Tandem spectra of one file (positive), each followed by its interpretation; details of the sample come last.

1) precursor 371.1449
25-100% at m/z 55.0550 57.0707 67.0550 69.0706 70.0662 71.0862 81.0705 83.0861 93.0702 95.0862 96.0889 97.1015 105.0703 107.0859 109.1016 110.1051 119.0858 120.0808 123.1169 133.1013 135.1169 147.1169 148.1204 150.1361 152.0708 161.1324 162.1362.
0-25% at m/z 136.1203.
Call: By mass alone: 152.0708 C8H10NO2+, 135.1169 C10H15+, 133.1013 C10H13+, 123.1169 C9H15+, 120.0808 C8H10N+, 119.0858 C9H11+, 109.1016 C8H13+, 107.0859 C8H11+, 105.0703 C8H9+, 97.1015 C7H13+, 95.0862 C7H11+, 93.0702 C7H9+, 83.0861 C6H11+, 81.0705 C6H9+, 71.0862 C5H11+. Often a marker: 120.0808 (phenylalanine immonium); isomers are possible. Formula: undetermined. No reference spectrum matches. Retention time: 281 s.

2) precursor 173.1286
25-100% at m/z 100.0762 [C5H10NO+].
0-25% at m/z 58.0660 72.0815 [C4H10N+] 102.0554 [C4H8NO2+] 114.0917 [C6H12NO+] 131.1181 [C6H15N2O+] 145.0972 [C6H13N2O2+] 173.1287 [C8H17N2O2+ precursor].
Call: Likely formula C8H16N2O2 ([M+H]+, ion C8H17N2O2+). Likely class: Carboxylic acids and derivatives. Confidence 0.83. Retention time: 286 s.
Possible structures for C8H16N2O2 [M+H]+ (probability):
  N-(3-acetamidopropyl)propanamide, CCC(=O)NCCCNC(C)=O: 18%
  other: 82%

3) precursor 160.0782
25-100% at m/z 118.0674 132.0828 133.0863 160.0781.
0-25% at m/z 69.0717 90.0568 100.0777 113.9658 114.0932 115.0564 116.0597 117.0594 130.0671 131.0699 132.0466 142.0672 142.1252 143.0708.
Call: Precursor loses H2O to 142.0672, CO to 132.0828, C2H2O to 118.0674. Formula: undetermined. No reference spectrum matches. Retention time: 300 s.

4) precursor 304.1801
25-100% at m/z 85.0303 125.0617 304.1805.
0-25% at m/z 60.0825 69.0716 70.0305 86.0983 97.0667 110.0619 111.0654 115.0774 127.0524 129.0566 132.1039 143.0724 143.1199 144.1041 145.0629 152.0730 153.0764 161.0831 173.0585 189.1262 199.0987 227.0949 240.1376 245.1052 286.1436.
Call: Formula: undetermined. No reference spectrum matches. Retention time: 297 s.

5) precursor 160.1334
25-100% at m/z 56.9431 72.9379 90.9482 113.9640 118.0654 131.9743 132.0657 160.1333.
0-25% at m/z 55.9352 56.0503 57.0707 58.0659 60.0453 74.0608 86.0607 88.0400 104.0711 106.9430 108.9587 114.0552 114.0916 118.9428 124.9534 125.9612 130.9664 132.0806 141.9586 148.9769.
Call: Best ion formula, uncertain: C8H18NO2+. This spectrum alone may not be enough to confirm it. Some main peaks are unassigned, so the spectrum may be mixed. Retention time: 126 s.

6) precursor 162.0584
25-100% at m/z 60.0816 [C3H10N+] 74.0608 [C3H8NO+] 76.0400 [C2H6NO2+] 102.0555 [C4H8NO2+] 103.0394 116.0532 [C5H10NS+] 120.0116 [C3H6NO2S+] 120.0658 162.0582 [C6H12NO2S+ precursor].
0-25% at m/z 56.0503 [C3H6N+] 57.0343 [C3H5O+] 58.0658 [C3H8N+] 69.0342 [C4H5O+] 70.0657 [C4H8N+] 73.0112 [C3H5S+] 74.0066 [C2H4NS+] 74.0244 84.0451 84.9604 85.0290 [C4H5O2+] 87.0446 [C4H7O2+] 88.0399 [C3H6NO2+] 98.0606 [C5H8NO+] 102.0918 [C5H12NO+] 139.0294 144.0655 145.0321 [C6H9O2S+].
Call: Likely formula C6H11NO2S ([M+H]+, ion C6H12NO2S+). Confidence 0.85. Retention time: 82 s.
Possible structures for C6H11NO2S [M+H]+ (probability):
  S-allyl-L-cysteine, C=CCSCC(N)C(=O)O: 30%
  allyl cysteine, C=CCNC(CS)C(=O)O: 4%
  other: 66%

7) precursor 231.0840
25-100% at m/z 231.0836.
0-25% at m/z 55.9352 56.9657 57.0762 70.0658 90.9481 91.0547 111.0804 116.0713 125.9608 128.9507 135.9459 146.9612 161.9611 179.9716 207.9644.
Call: By mass alone: 91.0547 C7H7+, 70.0658 C4H8N+. Often a marker: 91.0547 (benzyl or tropylium), 70.0658 (proline immonium); isomers are possible. Formula: undetermined. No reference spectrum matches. Retention time: 94 s.

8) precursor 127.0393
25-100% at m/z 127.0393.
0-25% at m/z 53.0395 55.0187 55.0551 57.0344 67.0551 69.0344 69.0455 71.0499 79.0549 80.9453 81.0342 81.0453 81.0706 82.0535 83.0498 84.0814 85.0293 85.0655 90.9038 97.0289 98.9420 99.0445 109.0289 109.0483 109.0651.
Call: Precursor loses H2O to 109.0289, CO to 99.0445, CH2O2 to 81.0342, C2H2O3 to 53.0395. By mass alone: 109.0289 C6H5O2+, 99.0445 C5H7O2+, 97.0289 C5H5O2+, 83.0498 C5H7O+, 81.0453 C4H5N2+, 81.0342 C5H5O+, 79.0549 C6H7+, 69.0455 C3H5N2+. Formula: undetermined. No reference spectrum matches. Retention time: 166 s.

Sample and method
Sample origin: Homo sapiens
Study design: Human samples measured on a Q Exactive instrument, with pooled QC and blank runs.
Sample: method: Q Exactive
Dataset: data grenoble-08-06-2020-blabla
